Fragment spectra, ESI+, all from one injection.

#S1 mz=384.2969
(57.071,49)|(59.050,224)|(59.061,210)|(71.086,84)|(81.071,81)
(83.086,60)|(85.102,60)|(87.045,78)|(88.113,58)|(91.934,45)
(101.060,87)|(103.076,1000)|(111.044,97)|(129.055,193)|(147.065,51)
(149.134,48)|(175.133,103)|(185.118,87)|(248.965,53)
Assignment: Tentative composition C18H42NO7+. Estimated probability 0.53. It comes off at 265 s.
Possible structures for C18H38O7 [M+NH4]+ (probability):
  COCCOCC(COCCOC)(COCCOC)COC(C)(C)C (4%)
  CCCCOCCOCCOCOCOCCOCCOCCCC (in silico) (4%)
  CCCCCOCCOCCOCCOCCOCCOCCOC (4%)
  not listed (88%)
Assigned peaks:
  m/z 185.118 C10H17O3+
  m/z 175.133 C9H19O3+
  m/z 149.134 C11H17+
  m/z 147.065 C6H11O4+
  m/z 129.055 C6H9O3+
  m/z 111.044 C6H7O2+
  m/z 103.076 C5H11O2+
  m/z 101.060 C5H9O2+
  m/z 87.045 C4H7O2+
  m/z 85.102 C6H13+
  m/z 83.086 C6H11+
  m/z 81.071 C6H9+
  m/z 71.086 C5H11+
  m/z 59.050 C3H7O+
  m/z 57.071 C4H9+

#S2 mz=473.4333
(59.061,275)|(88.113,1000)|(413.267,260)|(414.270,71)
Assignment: Low-mass fragments fit 88.113 C5H14N+, 59.061 C2H7N2+. Ranked ion formulas (unconfirmed): C27H57N2O4+ (score 0.39, explains 57%). It comes off at 320 s.

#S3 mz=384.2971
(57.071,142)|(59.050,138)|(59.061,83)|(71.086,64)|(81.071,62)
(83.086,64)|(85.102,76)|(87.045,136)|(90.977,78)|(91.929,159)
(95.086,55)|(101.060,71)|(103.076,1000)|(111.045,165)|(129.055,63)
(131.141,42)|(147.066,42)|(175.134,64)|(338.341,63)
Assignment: Low-mass fragments fit 95.086 C7H11+, 87.045 C4H7O2+, 85.102 C6H13+, 83.086 C6H11+, 81.071 C6H9+, 71.086 C5H11+, 59.061 C2H7N2+, 59.050 C3H7O+, 57.071 C4H9+. Ranked ion formulas (unconfirmed): C19H38N5O3+ (score 0.10, explains 76%). It comes off at 372 s.

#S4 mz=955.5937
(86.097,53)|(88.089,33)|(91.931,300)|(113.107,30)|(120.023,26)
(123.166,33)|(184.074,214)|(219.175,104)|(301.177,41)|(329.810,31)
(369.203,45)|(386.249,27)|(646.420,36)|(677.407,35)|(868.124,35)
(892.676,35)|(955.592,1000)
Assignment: Low-mass fragments fit 113.107 C6H13N2+, 86.097 C5H12N+. It comes off at 386 s.

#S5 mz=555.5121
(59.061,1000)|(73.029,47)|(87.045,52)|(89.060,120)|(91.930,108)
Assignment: Tentative composition C33H67N2O4+. This ion alone may not settle the call. Estimated probability 0.54. It comes off at 505 s.
Assigned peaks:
  m/z 87.045 C4H7O2+
  m/z 73.029 C3H5O2+
  m/z 59.061 C2H7N2+

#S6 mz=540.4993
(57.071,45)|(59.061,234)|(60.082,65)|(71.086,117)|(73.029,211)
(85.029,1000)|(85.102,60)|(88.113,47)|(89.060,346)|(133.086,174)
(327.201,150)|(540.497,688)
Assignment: Low-mass fragments fit 89.060 C4H9O2+, 85.102 C6H13+, 85.029 C4H5O2+, 73.029 C3H5O2+, 71.086 C5H11+, 60.082 C3H10N+, 59.061 C2H7N2+. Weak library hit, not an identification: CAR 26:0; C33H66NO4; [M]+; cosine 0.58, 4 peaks. It comes off at 734 s.

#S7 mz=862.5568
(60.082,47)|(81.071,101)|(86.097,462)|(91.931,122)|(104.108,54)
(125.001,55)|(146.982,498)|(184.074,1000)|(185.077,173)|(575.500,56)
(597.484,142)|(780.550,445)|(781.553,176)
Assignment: Low-mass fragments fit 104.108 C5H14NO+, 86.097 C5H12N+, 81.071 C6H9+. It comes off at 751 s.

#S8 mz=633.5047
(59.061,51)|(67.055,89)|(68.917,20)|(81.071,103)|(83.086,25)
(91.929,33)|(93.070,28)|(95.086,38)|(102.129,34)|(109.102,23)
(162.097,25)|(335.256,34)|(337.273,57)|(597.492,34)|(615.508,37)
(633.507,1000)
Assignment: Tentative composition C34H69N2O8+. Estimated probability 0.66. It comes off at 767 s.
Possible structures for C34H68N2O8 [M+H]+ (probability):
  rhizochalin, CC(N)C(O)CCCCCCCC(=O)CCCCCCCCCCCCCCC(OC1OC(CO)C(O)C(O)C1O)C(C)N (39%)
  CC(N)C(O)CCCCCCCCCCCCCCC(=O)CCCCCCCC(OC1OC(CO)C(O)C(O)C1O)C(C)N (9%)
  not listed (52%)
Assigned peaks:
  m/z 633.507 C34H69N2O8+ (precursor)
  m/z 335.256 C16H35N2O5+
  m/z 109.102 C8H13+
  m/z 102.129 C6H16N+
  m/z 95.086 C7H11+
  m/z 93.070 C7H9+
  m/z 83.086 C6H11+
  m/z 81.071 C6H9+
  m/z 67.055 C5H7+
  m/z 59.061 C2H7N2+

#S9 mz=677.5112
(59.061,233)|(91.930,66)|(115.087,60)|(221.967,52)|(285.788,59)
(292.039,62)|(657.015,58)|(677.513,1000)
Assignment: Composition C39H74KO6+; not identified further. This ion alone may not settle the call. It comes off at 773 s.

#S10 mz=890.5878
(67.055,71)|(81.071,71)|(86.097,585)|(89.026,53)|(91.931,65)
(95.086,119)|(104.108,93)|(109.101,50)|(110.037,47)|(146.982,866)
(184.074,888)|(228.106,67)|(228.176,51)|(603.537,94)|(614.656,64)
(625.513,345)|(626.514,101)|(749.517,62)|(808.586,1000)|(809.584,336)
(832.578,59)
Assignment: Low-mass fragments fit 104.108 C5H14NO+, 95.086 C7H11+, 86.097 C5H12N+, 81.071 C6H9+, 67.055 C5H7+. It comes off at 787 s.

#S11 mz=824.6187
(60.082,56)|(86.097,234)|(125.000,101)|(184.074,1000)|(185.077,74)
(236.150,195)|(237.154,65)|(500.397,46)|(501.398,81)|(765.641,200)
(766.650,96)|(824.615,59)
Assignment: Composition C47H87NO8P+; not identified further. A better scan would help confirm this. Estimated probability 0.97. It comes off at 796 s.
Assigned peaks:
  m/z 824.615 C47H87NO8P+ (precursor)
  m/z 501.398 C32H53O4+
  m/z 236.150 C10H22NO5+
  m/z 184.074 C5H15NO4P+
  m/z 125.000 C2H6O4P+
  m/z 86.097 C5H12N+
  m/z 60.082 C3H10N+

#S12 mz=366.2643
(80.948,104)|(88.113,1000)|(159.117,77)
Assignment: Tentative composition C21H36NO4+. Estimated probability 0.85. It comes off at 878 s.
Assigned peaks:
  m/z 159.117 C12H15+
  m/z 88.113 C5H14N+

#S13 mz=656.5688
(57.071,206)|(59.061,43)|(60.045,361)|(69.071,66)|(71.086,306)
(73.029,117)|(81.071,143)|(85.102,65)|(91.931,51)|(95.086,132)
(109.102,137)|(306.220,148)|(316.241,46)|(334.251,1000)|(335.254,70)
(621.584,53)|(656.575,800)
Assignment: Low-mass fragments fit 109.102 C8H13+, 95.086 C7H11+, 85.102 C6H13+, 81.071 C6H9+, 73.029 C3H5O2+, 71.086 C5H11+, 69.071 C5H9+, 60.045 C2H6NO+, 57.071 C4H9+. It comes off at 898 s.

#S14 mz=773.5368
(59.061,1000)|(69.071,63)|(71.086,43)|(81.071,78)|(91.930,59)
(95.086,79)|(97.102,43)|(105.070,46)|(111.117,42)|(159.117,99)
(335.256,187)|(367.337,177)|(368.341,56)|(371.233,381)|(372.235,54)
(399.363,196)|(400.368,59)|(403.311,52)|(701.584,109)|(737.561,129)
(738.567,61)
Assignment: Precursor loses HCl to 737.561. Low-mass fragments fit 95.086 C7H11+, 81.071 C6H9+, 69.071 C5H9+, 59.061 C2H7N2+. It comes off at 953 s.

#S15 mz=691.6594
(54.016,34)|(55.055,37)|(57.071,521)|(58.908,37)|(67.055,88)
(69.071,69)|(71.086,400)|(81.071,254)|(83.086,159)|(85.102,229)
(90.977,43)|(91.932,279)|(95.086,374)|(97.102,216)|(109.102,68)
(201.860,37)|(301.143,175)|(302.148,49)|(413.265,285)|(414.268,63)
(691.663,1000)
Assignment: Tentative composition C45H87O4+. It comes off at 965 s.
Assigned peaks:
  m/z 691.663 C45H87O4+ (precursor)
  m/z 109.102 C8H13+
  m/z 97.102 C7H13+
  m/z 95.086 C7H11+
  m/z 85.102 C6H13+
  m/z 83.086 C6H11+
  m/z 81.071 C6H9+
  m/z 71.086 C5H11+
  m/z 69.071 C5H9+
  m/z 67.055 C5H7+
  m/z 57.071 C4H9+
  m/z 55.055 C4H7+

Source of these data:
Sample origin: Homo sapiens
MS platform: Q-Exactive
Preparation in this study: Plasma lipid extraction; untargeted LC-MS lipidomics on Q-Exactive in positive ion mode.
Sample: material: plasma; method: positive mode LC-MS, Q-Exactive; clinical group: normal control
Study: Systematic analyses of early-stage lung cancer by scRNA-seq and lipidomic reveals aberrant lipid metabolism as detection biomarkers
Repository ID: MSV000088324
